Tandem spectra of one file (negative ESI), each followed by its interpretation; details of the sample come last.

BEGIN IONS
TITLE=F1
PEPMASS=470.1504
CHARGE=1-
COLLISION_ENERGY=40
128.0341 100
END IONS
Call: Tentative composition C17H28NO14-. This scan alone may not settle the call. Estimated probability 0.71. Retention time: 1.4 min.
Annotated peaks: 128.0341 C5H6NO3-
Chance of each structure for C17H29NO14 [M-H]-: Glycan 6-Sialylgalactose, CC(=O)NC1C(O)CC(OCC2OC(O)C(O)C(O)C2O)(C(=O)O)OC1C(O)C(O)CO: 0.17; NC(CCC(=O)OCC1OC(OC2C(CO)OC(O)C(O)C2O)C(O)C(O)C1O)C(=O)O: 0.04; NC(CCC(=O)OCC1OC(OC2(CO)OC(CO)C(O)C2O)C(O)C(O)C1O)C(=O)O: 0.03; not listed: 0.76

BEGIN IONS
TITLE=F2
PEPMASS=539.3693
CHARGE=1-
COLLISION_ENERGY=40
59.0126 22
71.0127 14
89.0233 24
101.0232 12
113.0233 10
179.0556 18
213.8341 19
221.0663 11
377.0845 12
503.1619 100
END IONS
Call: Unknown. The spectrum may be mixed. Retention time: 1.4 min.

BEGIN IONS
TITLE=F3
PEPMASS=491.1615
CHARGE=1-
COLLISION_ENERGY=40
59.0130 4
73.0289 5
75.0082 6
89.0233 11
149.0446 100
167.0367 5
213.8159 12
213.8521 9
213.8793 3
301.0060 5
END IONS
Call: Tentative composition C17H31O16-. This scan alone may not settle the call. Estimated probability 0.77. Retention time: 1.4 min.
Annotated peaks: 149.0446 C5H9O5-; 89.0233 C3H5O3-; 75.0082 C2H3O3-; 73.0289 C3H5O2-; 59.0130 C2H3O2-

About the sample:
Organism or sample type: Triticum aestivum
Mass spectrometer: Thermo Q Exactive HF-X Orbitrap
Study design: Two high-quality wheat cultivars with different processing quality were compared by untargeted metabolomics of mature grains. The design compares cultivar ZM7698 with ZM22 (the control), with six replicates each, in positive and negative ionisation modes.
This injection: strain: Zhoumai 22; extract: 80% methanol; method: negative polarity, C18; material: grain; cultivar: ZM22
Data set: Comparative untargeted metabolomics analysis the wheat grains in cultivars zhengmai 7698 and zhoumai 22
